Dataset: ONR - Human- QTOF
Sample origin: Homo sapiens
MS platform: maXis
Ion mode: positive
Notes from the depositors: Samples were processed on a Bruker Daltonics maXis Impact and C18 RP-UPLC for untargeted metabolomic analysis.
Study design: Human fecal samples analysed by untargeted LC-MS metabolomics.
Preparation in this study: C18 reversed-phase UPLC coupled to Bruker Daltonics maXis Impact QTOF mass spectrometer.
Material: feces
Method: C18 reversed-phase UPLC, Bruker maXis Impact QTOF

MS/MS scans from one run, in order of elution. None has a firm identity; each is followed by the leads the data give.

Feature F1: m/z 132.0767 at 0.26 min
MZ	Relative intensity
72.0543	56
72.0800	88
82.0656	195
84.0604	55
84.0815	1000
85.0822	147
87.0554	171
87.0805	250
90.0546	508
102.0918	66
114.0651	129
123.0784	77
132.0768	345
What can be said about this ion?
Tentative composition C4H10N3O2+.

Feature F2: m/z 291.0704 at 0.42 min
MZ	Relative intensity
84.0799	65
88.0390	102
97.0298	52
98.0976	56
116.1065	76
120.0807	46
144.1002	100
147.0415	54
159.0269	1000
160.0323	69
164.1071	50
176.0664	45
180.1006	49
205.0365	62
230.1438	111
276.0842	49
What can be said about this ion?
[M+Na]+ of C10H12N4O5, probably Inosine, O=c1nc[nH]c2c1ncn2C1OC(CO)C(O)C1O. Class: Purine nucleosides. Another ion of the same compound would help confirm this. (p = 0.85).
Assigned peaks: 84.0799 = C5H10N+; 88.0390 = C3H6NO2+; 120.0807 = C8H10N+; 147.0415 = C7H8NaO2+; 176.0664 = C5H10N3O4+; 205.0365 = C8H5N4O3+

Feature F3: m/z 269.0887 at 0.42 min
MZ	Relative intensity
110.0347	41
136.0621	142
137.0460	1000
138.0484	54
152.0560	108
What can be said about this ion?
[M+H]+ of C10H12N4O5, probably Inosine, O=c1nc[nH]c2c1ncn2C1OC(CO)C(O)C1O. Class: Purine nucleosides. (p = 0.89).
Assigned peaks: 110.0347 = C4H4N3O+; 137.0460 = C5H5N4O+ (*n1cnc2c(=O)nc[nH]c21); 152.0560 = C4H10NO5+
Possible structures for C10H12N4O5 [M+H]+ (probability): Inosine, O=c1nc[nH]c2c1ncn2C1OC(CO)C(O)C1O (0.89); none of these (0.11)

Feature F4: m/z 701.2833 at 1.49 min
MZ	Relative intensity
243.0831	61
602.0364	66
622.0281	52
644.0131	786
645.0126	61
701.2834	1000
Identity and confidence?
Tentative composition C27H50NaO19+. Another ion of the same compound would help confirm this.

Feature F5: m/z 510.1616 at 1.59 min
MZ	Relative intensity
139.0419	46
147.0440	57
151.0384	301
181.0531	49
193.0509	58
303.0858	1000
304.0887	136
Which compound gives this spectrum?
Ion C23H28NO12+, likely [M+NH4]+ of C23H24O12; structure open. (p = 0.77).
Assigned peaks: 147.0440 = C9H7O2+; 151.0384 = C8H7O3+; 303.0858 = C16H15O6+

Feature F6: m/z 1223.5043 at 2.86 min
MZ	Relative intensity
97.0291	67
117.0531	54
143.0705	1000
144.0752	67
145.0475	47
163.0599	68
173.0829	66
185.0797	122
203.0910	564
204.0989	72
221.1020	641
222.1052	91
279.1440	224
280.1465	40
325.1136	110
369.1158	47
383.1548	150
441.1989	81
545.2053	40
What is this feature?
By mass alone: 143.0705 C7H11O3+, 97.0291 C5H5O2+. No formula scored well. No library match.

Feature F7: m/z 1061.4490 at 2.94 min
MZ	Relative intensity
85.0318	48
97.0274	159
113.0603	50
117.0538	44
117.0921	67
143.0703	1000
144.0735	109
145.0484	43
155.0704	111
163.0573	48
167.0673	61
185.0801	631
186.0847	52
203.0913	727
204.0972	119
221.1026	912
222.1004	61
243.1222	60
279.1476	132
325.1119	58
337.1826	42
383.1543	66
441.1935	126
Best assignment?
By mass alone: 155.0704 C8H11O3+, 143.0703 C7H11O3+. No formula scored well. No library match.

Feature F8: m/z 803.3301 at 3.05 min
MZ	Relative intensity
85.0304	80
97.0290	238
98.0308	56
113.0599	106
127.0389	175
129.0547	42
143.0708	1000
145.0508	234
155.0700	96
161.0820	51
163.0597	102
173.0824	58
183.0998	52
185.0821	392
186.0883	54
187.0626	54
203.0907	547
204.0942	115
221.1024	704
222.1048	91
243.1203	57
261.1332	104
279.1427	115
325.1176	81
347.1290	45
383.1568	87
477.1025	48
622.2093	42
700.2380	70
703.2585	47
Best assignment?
By mass alone: 173.0824 C9H9N4+, 161.0820 C8H9N4+, 145.0508 C7H5N4+, 143.0708 C7H11O3+, 127.0389 C6H7O3+, 113.0599 C6H9O2+, 97.0290 C5H5O2+. No formula scored well. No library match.

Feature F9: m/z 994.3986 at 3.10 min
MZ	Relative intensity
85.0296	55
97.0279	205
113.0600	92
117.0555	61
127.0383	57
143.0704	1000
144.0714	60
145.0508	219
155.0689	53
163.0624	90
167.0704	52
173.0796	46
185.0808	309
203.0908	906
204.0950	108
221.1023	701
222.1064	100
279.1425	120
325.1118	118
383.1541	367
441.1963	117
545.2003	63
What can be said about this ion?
By mass alone: 145.0508 C7H5N4+, 143.0704 C7H11O3+, 113.0600 C6H9O2+. No formula scored well. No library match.

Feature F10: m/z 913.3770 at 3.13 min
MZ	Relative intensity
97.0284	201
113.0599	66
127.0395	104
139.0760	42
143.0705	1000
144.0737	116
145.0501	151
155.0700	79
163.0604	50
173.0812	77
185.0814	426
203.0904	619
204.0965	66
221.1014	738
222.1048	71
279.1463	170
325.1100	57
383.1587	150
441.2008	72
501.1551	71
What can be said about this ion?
By mass alone: 173.0812 C8H13O4+, 163.0604 C6H11O5+, 143.0705 C7H11O3+, 127.0395 C6H7O3+, 113.0599 C6H9O2+, 97.0284 C5H5O2+. No formula scored well. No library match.

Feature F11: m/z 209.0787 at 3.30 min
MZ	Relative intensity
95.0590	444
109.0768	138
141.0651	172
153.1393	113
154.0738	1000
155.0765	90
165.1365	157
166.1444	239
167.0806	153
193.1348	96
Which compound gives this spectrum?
Ion formula C9H14NaO4+; adduct and structure open. Another ion of the same compound would help confirm this. Some main peaks are unassigned, so the spectrum may be mixed.

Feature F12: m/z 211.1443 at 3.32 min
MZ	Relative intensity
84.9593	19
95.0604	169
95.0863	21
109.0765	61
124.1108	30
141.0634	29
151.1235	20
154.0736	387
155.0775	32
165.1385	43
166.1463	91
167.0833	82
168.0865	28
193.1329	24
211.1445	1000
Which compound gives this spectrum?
Ion C11H19N2O2+, likely [M+H]+ of C11H18N2O2; structure open. (p = 0.83).
Assigned peaks: 95.0604 = C5H7N2+; 95.0863 = C7H11+; 109.0765 = C6H9N2+; 151.1235 = C9H15N2+; 154.0736 = C7H10N2O2+•; 165.1385 = C10H17N2+; 193.1329 = C11H17N2O+; 211.1445 = C11H19N2O2+ precursor

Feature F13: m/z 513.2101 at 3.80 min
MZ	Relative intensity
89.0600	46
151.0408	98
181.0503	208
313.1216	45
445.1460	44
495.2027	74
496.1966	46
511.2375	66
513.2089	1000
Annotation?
Tentative composition C26H34NaO9+.

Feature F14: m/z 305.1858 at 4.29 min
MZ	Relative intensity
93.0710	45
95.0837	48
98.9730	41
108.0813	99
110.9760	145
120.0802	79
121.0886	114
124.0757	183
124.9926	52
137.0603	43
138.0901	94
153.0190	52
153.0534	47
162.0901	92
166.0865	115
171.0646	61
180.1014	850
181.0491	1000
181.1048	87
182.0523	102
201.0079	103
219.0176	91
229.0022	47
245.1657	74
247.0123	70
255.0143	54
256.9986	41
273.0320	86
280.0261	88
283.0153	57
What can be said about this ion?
Tentative composition C17H25N2O3+. Some main peaks are unassigned, so the spectrum may be mixed.

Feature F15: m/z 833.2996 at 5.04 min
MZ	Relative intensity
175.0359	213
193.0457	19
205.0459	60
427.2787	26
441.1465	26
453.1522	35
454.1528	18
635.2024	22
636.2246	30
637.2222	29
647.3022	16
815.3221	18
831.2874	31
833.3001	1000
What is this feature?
Ion C42H50NaO16+, likely [M+Na]+ of C42H50O16; structure open. A better scan would help confirm this. (p = 0.79).
Assigned peaks: 175.0359 = C8H8NaO3+; 453.1522 = C23H26NaO8+; 833.3001 = C42H50NaO16+ precursor
Possible structures for C42H50O16 [M+Na]+ (probability): COc1cc(C(O)C(CO)Oc2c(OC)cc(C3OCC4C(c5cc(OC)c(OC(CO)C(O)c6ccc(O)c(OC)c6)c(OC)c5)OCC34)cc2OC)ccc1O (0.16); COc1cc(C(O)C(CO)Oc2ccc(C(O)C(CO)Oc3c(OC)cc(C4OCC5C(c6cc(OC)c(O)c(OC)c6)OCC45)cc3OC)cc2OC)ccc1O (0.04); COc1cc(C(O)C(CO)Oc2c(OC)cc(C(O)C(CO)Oc3c(OC)cc(C4Oc5c(OC)cc(C=CCO)cc5C4CO)cc3OC)cc2OC)ccc1O (0.03); COc1cc(C(O)C(CO)Oc2c(OC)cc(C3OCC4C(c5cc(OC)c(OC(CO)C(O)c6cccc(O)c6OC)c(OC)c5)OCC34)cc2OC)ccc1O (0.03); none of these (0.74)

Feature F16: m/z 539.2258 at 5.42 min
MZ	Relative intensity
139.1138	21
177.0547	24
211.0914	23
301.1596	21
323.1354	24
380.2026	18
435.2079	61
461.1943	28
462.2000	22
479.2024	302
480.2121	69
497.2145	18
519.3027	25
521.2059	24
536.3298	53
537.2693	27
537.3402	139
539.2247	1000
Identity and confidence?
Ion C28H36NaO9+, likely [M+Na]+ of C28H36O9; structure open.
